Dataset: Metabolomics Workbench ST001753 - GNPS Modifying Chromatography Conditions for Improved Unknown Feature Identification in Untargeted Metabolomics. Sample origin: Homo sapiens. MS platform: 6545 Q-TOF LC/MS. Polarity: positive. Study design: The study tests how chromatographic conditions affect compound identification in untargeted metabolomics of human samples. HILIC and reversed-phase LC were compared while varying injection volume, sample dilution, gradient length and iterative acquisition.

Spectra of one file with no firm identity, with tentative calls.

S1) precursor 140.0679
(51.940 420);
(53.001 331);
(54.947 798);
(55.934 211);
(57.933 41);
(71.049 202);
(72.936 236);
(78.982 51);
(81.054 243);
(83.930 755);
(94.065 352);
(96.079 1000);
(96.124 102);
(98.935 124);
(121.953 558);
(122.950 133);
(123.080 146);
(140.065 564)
Neutral losses: CO2 to 96.079.

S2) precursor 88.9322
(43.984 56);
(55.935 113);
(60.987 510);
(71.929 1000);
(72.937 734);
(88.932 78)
Likely inorganic or metal-containing ion. Estimated probability 0.80.

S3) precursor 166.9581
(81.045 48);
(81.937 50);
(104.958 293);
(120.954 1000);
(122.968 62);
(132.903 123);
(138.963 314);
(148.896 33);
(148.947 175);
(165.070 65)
Likely inorganic or metal-containing ion. Estimated probability 0.80.

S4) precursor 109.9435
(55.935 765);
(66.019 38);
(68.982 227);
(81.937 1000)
Likely inorganic or metal-containing ion. Estimated probability 0.80.

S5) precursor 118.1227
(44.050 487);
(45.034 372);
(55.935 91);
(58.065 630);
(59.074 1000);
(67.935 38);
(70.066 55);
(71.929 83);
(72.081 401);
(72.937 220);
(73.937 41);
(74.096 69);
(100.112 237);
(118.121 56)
Likely N,N-Diethylethanolamine, CCN(CC)CCO (C6H15NO, [M+H]+). Likely class: Organonitrogen compounds. Estimated probability 0.79.
Candidates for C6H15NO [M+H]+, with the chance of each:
  N,N-Diethylethanolamine, CCN(CC)CCO (79%)
  not listed (21%)
Peaks:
  118.121 C6H16NO+ precursor
  100.112 C6H14N+ loss of H2O
  74.096 C4H12N+ loss of C2H4O
  72.081 C4H10N+ loss of C2H6O
  70.066 C4H8N+ loss of C2H8O
  58.065 C3H8N+ loss of C3H8O
  45.034 C2H5O+ loss of C4H11N
  44.050 C2H6N+ loss of C4H10O

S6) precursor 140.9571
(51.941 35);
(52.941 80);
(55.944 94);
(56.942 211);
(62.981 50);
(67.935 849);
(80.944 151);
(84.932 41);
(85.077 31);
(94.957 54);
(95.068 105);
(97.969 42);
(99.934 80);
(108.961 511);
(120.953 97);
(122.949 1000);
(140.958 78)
Likely inorganic or metal-containing ion. Estimated probability 0.80.

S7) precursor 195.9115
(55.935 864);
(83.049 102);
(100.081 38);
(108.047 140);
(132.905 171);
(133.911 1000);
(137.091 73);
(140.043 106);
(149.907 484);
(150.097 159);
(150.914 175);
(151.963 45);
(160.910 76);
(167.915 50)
Likely inorganic or metal-containing ion. Estimated probability 0.80.

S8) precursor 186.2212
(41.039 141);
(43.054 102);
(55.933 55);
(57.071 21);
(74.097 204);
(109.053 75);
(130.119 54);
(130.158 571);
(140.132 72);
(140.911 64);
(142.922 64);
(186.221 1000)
Best ion formula, uncertain: C12H28N+. This spectrum alone may not be enough to confirm it. Estimated probability 0.64.
Peaks:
  186.221 C12H28N+ precursor
  130.158 C8H20N+ loss of C4H8
  74.097 C4H12N+
  43.054 C3H7+
  41.039 C3H5+

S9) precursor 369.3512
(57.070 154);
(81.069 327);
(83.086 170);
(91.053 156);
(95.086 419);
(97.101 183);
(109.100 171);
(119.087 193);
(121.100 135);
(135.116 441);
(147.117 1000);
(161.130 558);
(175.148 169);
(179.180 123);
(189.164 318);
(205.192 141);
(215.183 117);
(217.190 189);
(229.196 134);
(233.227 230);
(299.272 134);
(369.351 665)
[M+H-H2O]+ of C27H46O; probably Cholesterol, CC(C)CCCC(C)C1CCC2C3CC=C4CC(O)CCC4(C)C3CCC12C or a near isomer. Likely class: Steroids and steroid derivatives. Estimated probability 0.82.
Candidates, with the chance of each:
  Cholesterol, CC(C)CCCC(C)C1CCC2C3CC=C4CC(O)CCC4(C)C3CCC12C as [M+H-H2O]+ (48%)
  5-beta-cholestan-3-beta,6-beta-diol, CC(C)CCCC(C)C1CCC2C3CC(O)C4CC(O)CCC4(C)C3CCC12C as [M+H-2H2O]+ (7%)
  CC(C)CCCCCC1CCC2C3CC=C4CC(O)CCC4(C)C3CCC12C as [M+H-H2O]+ (7%)
  CCCCCCC(C)C1CCC2C3CC=C4CC(O)CCC4(C)C3CCC12C as [M+H-H2O]+ (6%)
  CC(CCC(C)(C)C)C1CCC2C3CC=C4CC(O)CCC4(C)C3CCC12C as [M+H-H2O]+ (4%)
  not listed (28%)
Peaks:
  369.351 C27H45+ precursor
  299.272 C22H35+ loss of C5H10
  189.164 C14H21+
  179.180 C13H23+
  175.148 C13H19+
  147.117 C11H15+
  135.116 C10H15+
  121.100 C9H13+
  97.101 C7H13+
  95.086 C7H11+
  91.053 C7H7+
  83.086 C6H11+
  81.069 C6H9+
  57.070 C4H9+

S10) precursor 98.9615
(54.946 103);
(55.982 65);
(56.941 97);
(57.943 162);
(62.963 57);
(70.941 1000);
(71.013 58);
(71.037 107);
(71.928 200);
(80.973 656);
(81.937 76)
Likely inorganic or metal-containing ion. Estimated probability 0.80.

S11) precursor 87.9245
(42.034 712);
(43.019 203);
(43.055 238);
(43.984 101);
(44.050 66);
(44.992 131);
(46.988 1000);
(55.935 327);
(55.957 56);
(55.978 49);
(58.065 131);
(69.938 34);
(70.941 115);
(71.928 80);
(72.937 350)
Likely inorganic or metal-containing ion. Estimated probability 0.80.

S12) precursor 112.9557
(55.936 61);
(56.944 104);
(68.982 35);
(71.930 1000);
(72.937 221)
Likely inorganic or metal-containing ion. Estimated probability 0.80.

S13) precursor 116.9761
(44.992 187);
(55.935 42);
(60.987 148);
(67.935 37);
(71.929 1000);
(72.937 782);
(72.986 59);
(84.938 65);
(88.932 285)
Likely inorganic or metal-containing ion. Estimated probability 0.80.

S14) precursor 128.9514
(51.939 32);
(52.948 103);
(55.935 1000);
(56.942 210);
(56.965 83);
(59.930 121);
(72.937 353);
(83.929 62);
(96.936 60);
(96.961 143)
Likely inorganic or metal-containing ion. Estimated probability 0.80.

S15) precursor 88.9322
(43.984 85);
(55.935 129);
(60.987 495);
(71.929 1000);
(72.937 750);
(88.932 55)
Likely inorganic or metal-containing ion. Estimated probability 0.80.

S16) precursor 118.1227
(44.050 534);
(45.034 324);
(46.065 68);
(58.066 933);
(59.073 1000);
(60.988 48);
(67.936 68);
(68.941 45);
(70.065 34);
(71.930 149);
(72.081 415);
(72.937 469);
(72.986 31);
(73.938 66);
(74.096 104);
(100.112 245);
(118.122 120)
Likely N,N-Diethylethanolamine, CCN(CC)CCO (C6H15NO, [M+H]+). Estimated probability 0.78.
Candidates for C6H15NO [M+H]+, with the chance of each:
  N,N-Diethylethanolamine, CCN(CC)CCO (78%)
  not listed (22%)
Peaks:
  118.122 C6H16NO+ precursor
  100.112 C6H14N+ loss of H2O
  74.096 C4H12N+ loss of C2H4O
  72.081 C4H10N+ loss of C2H6O
  58.066 C3H8N+ loss of C3H8O
  46.065 C2H8N+ loss of C4H8O
  45.034 C2H5O+ loss of C4H11N
  44.050 C2H6N+ loss of C4H10O

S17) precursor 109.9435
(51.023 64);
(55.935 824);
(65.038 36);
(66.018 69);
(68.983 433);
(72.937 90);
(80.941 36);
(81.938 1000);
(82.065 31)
Likely inorganic or metal-containing ion. Estimated probability 0.80.

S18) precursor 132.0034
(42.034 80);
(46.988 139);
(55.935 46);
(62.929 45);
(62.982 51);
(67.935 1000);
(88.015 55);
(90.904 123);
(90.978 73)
Likely inorganic or metal-containing ion. Estimated probability 0.80.

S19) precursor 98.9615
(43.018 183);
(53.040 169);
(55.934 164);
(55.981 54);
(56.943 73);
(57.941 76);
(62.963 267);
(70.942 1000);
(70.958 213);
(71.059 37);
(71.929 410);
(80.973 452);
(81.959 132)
Likely inorganic or metal-containing ion. Estimated probability 0.80.

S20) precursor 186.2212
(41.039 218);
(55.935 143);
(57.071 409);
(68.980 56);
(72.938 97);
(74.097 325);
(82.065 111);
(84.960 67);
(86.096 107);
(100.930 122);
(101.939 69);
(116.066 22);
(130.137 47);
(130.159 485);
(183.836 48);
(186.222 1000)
Best ion formula, uncertain: C12H28N+. This spectrum alone may not be enough to confirm it. Estimated probability 0.67.
Peaks:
  186.222 C12H28N+ precursor
  130.159 C8H20N+ loss of C4H8
  86.096 C5H12N+
  74.097 C4H12N+
  57.071 C4H9+
  41.039 C3H5+

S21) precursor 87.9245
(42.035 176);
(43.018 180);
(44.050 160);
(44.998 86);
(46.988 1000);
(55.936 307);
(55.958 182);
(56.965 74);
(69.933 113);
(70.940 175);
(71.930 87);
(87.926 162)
Likely inorganic or metal-containing ion. Estimated probability 0.80.

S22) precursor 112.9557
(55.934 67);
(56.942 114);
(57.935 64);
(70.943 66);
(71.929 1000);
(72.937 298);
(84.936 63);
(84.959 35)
Likely inorganic or metal-containing ion. Estimated probability 0.80.
